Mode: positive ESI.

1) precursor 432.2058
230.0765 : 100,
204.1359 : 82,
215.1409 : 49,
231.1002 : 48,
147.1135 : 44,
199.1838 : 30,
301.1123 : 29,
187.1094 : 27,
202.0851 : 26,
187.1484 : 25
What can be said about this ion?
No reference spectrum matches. No formula scored well. By mass alone: 147.1135 C6H15N2O2+. It comes off at 150 s.

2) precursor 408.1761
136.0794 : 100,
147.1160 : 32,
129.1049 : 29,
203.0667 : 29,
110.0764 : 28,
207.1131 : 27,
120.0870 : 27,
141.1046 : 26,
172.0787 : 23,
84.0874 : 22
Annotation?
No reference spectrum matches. No formula scored well. It comes off at 152 s.

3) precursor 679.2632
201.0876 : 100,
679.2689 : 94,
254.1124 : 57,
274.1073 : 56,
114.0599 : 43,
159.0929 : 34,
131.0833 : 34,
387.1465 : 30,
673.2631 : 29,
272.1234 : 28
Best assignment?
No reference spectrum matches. No formula scored well. It comes off at 226 s.

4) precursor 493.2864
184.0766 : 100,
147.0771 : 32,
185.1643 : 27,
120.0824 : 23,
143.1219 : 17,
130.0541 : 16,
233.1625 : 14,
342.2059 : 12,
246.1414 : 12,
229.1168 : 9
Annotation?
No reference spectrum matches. No formula scored well. By mass alone: 147.0771 C5H11N2O3+. It comes off at 256 s.

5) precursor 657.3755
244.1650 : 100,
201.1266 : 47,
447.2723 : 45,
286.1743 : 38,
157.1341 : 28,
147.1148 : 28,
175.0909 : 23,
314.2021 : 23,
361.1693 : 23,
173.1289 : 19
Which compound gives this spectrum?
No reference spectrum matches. No formula scored well. By mass alone: 173.1289 C8H17N2O2+, 157.1341 C8H17N2O+. It comes off at 267 s.

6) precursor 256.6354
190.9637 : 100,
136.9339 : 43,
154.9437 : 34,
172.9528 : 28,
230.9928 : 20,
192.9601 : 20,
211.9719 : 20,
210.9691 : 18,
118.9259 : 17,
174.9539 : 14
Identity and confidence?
Likely inorganic or metal-containing ion. It comes off at 402 s.

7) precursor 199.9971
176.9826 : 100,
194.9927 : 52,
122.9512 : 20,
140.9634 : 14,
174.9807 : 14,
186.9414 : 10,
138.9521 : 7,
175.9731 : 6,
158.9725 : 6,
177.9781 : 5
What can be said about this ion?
Likely inorganic or metal-containing ion. It comes off at 820 s.

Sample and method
Sample origin: Mus musculus
MS platform: maXis 4G
Run details: treatment: PLT bile acid gavage; extract: methanol-water (7:3); material: caecum
Dataset: Bile acids gavage experiment
MassIVE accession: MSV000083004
